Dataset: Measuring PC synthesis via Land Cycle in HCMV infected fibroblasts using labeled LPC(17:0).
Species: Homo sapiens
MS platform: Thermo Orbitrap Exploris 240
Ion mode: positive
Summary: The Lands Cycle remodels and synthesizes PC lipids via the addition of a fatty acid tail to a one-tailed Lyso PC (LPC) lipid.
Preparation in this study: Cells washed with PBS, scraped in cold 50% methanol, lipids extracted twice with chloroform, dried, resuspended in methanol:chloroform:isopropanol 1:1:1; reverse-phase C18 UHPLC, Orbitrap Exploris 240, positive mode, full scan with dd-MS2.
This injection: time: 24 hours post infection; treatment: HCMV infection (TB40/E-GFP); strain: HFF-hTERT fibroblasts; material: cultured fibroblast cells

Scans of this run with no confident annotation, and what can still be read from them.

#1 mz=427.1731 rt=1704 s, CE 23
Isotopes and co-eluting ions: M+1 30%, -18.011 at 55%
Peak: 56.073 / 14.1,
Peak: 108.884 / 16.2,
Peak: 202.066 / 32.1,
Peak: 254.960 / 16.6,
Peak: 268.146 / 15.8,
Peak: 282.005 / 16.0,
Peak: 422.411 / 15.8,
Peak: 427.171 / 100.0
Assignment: Best ion formula, uncertain: C22H28NaO7+. This ion alone may not settle the call.

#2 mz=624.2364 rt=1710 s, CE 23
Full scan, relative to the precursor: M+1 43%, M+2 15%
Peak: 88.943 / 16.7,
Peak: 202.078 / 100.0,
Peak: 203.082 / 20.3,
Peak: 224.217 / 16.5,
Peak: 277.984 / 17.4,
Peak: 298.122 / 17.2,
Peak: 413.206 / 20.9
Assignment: Formula candidates: C32H38N3O8S+ (77% of fragment height). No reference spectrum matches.

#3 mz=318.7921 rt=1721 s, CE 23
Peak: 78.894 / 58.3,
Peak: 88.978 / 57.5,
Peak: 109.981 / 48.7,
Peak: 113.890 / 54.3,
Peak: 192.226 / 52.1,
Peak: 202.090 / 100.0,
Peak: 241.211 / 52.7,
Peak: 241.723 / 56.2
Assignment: Likely inorganic or metal-containing ion. Confidence 0.65.
